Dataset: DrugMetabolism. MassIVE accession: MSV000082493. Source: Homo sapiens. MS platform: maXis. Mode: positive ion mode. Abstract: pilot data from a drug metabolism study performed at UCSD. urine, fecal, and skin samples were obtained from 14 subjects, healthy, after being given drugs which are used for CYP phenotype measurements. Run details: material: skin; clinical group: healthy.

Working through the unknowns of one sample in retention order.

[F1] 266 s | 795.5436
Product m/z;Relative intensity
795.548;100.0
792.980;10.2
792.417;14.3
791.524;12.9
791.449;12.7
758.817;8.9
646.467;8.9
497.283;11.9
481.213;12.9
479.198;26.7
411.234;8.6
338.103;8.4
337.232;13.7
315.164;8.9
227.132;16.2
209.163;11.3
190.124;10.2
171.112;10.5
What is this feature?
Composition C39H80NaO14+; not identified further. This ion alone may not settle the call.

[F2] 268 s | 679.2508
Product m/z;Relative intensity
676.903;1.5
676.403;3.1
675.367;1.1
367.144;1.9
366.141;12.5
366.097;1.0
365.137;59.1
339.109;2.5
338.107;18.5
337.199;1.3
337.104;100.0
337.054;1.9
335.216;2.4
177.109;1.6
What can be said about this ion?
Tentative composition C38H40NaO10+. This ion alone may not settle the call. (p = 0.52)

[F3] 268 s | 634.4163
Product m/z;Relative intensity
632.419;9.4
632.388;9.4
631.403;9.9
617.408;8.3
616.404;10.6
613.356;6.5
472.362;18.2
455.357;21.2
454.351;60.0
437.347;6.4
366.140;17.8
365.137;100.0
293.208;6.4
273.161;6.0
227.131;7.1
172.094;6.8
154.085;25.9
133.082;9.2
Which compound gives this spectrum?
Losses from the precursor: H2O to 616.404, C6H10O5 to 472.362, C6H12O6 to 454.351.

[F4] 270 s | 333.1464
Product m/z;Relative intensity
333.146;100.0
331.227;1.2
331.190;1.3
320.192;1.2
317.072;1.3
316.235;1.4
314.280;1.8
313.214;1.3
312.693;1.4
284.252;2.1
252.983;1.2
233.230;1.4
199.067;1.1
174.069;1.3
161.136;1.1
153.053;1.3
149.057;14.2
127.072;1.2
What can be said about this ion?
Tentatively Avobenzone, COc1ccc(C(=O)CC(=O)c2ccc(C(C)(C)C)cc2)cc1 (C20H22O3, [M+Na]+). This ion alone may not settle the call. (p = 0.54).
Assigned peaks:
  127.072 = C5H12NaO2+
  333.146 = C20H22NaO3+ (precursor)

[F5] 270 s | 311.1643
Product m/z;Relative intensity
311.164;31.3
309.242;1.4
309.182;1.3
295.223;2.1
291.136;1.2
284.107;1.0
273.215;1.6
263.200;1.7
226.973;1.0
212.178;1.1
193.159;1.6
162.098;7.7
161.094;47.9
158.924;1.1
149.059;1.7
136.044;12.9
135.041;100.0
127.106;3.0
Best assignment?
Tentative composition C20H23O3+. A better scan would help confirm this. Much of the strong signal is not assigned to this ion.

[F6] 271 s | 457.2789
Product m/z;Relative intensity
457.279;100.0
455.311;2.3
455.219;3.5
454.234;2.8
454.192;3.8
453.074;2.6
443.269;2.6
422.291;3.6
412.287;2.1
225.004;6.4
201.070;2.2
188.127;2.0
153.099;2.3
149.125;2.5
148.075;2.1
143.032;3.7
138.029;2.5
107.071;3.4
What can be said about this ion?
Tentative composition C22H42NaO8+. This ion alone may not settle the call.

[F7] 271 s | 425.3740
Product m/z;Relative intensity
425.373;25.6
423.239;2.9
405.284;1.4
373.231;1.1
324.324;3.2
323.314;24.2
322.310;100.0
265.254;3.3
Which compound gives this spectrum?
[M+H]+ of C25H48N2O3; a weak lead is CCCCCCCCC=CCCCCCCCC(=O)NCCC[N+](C)(C)CC(=O)[O-] or something close to it. (p = 0.69).
Structure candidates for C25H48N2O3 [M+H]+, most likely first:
  CCCCCCCCC=CCCCCCCCC(=O)NCCC[N+](C)(C)CC(=O)[O-], p=0.69
  none of these, p=0.31
Assigned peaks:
  322.310 = C21H40NO+
  425.373 = C25H49N2O3+ (precursor)

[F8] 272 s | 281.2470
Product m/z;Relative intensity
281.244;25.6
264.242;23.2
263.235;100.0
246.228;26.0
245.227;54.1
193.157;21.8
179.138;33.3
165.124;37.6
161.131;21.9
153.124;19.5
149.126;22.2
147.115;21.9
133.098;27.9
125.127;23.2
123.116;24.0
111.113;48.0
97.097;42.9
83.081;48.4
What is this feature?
Composition C18H33O2+; not identified further. A better scan would help confirm this. Much of the strong signal is not assigned to this ion.

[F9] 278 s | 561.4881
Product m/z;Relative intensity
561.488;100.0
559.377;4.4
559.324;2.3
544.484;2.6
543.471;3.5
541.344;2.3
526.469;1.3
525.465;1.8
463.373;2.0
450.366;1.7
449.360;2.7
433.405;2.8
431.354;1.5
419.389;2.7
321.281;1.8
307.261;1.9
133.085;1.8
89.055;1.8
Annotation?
Tentative composition C36H65O4+. A better scan would help confirm this. (p = 0.80).
Assigned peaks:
  307.261 = C20H35O2+
  419.389 = C28H51O2+
  431.354 = C28H47O3+
  433.405 = C29H53O2+
  449.360 = C28H49O4+
  463.373 = C29H51O4+
  525.465 = C36H61O2+
  543.471 = C36H63O3+
  561.488 = C36H65O4+ (precursor)

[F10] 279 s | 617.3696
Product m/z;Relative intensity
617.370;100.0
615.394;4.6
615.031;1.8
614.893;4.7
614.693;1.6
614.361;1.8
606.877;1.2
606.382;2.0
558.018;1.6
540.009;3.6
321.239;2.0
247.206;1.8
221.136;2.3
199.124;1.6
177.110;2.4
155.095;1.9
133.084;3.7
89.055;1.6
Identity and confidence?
Tentative composition C28H57O14+. A better scan would help confirm this.

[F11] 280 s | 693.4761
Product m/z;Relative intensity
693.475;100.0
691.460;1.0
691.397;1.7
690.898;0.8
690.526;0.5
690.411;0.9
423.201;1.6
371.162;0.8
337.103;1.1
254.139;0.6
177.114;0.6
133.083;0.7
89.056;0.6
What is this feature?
Tentative composition C34H70NaO12+. A better scan would help confirm this.

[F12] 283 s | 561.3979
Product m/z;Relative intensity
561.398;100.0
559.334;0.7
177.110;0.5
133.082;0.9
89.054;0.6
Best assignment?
Tentative composition C28H58NaO9+.

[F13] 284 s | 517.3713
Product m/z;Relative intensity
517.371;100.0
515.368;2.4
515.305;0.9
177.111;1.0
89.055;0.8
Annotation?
Tentative composition C26H54NaO8+.

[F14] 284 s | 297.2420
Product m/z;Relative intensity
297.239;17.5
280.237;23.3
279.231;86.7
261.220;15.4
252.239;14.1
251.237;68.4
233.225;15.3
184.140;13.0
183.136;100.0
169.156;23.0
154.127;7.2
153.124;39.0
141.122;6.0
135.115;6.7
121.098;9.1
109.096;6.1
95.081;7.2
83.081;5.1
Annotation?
Likely formula C18H32O3 ([M+H]+, ion C18H33O3+). (p = 0.86).
Assigned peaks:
  135.115 = C10H15+
  183.136 = C11H19O2+
  233.225 = C17H29+
  251.237 = C17H31O+
  261.220 = C18H29O+
  279.231 = C18H31O2+
  297.239 = C18H33O3+ (precursor)

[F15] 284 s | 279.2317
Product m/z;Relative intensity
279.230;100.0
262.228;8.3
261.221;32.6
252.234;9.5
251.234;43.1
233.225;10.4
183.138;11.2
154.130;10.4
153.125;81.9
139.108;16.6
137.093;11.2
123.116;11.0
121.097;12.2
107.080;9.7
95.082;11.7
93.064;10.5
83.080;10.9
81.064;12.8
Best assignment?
Tentative composition C18H31O2+. (p = 0.87).
Assigned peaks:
  123.116 = C9H15+
  153.125 = C10H17O+
  183.138 = C11H19O2+
  233.225 = C17H29+
  251.234 = C17H31O+
  261.221 = C18H29O+
  279.230 = C18H31O2+ (precursor)

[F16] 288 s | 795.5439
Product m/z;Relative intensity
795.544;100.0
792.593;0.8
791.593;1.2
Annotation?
Tentative composition C39H80NaO14+. This ion alone may not settle the call.

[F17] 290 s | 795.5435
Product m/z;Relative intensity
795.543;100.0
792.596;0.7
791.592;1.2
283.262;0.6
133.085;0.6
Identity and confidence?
Tentative composition C39H80NaO14+. This ion alone may not settle the call.

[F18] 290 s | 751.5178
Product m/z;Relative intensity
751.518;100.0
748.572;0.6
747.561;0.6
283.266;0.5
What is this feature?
Composition C37H76NaO13+; not identified further. This ion alone may not settle the call.

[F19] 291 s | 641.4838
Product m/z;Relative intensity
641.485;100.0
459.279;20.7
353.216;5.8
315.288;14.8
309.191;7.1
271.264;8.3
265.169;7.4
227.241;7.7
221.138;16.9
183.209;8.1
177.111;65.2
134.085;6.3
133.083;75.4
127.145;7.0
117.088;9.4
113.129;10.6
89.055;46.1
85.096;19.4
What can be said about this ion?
Tentative composition C33H69O11+. A better scan would help confirm this.

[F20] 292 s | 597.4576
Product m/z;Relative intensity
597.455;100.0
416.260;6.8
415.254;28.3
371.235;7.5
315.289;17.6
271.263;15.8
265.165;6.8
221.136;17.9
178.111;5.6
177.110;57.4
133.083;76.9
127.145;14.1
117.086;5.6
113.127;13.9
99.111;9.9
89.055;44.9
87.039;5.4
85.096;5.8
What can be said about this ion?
Likely formula C31H64O10 ([M+H]+, ion C31H65O10+).

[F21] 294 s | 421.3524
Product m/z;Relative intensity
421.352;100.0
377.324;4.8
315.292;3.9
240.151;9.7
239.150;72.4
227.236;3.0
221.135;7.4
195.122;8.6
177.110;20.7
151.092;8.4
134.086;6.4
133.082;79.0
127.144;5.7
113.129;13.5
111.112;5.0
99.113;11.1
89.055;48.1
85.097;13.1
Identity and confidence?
Composition C23H49O6+; not identified further. A better scan would help confirm this.

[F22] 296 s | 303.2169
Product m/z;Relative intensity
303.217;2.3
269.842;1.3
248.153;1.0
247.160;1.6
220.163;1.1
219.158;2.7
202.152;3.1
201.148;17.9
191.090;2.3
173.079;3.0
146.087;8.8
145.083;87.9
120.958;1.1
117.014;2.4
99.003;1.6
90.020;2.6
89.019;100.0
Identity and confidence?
Composition C16H31O5+; not identified further. A better scan would help confirm this. Much of the strong signal is not assigned to this ion.

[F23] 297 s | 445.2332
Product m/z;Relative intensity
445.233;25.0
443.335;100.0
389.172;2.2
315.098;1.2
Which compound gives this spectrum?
Composition C20H39NaO7P+; not identified further. This ion alone may not settle the call. Much of the strong signal is not assigned to this ion.

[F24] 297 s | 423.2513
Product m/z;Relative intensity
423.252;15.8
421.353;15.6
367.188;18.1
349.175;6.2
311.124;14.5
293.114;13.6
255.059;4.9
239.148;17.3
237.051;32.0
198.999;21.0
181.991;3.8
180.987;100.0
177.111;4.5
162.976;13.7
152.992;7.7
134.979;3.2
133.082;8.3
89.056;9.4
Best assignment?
Likely dibutyl 2-dibutoxyphosphorylbutanedioate, CCCCOC(=O)CC(C(=O)OCCCC)P(=O)(OCCCC)OCCCC (C20H39O7P, [M+H]+). (p = 0.75).
Structure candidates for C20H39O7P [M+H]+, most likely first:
  dibutyl 2-dibutoxyphosphorylbutanedioate, CCCCOC(=O)CC(C(=O)OCCCC)P(=O)(OCCCC)OCCCC, p=0.75
  none of these, p=0.25
Assigned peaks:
  177.111 = C8H17O4+
  180.987 = C4H6O6P+
  198.999 = C4H8O7P+
  237.051 = C8H14O6P+
  293.114 = C12H22O6P+
  311.124 = C12H24O7P+
  349.175 = C16H30O6P+
  367.188 = C16H32O7P+
  423.252 = C20H40O7P+ (precursor)

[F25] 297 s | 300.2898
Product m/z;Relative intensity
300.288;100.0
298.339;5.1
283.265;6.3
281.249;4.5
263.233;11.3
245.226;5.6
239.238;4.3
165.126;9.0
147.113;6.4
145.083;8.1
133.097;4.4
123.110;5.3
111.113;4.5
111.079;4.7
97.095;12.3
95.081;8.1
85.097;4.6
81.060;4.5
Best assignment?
Tentative composition C18H38NO2+.
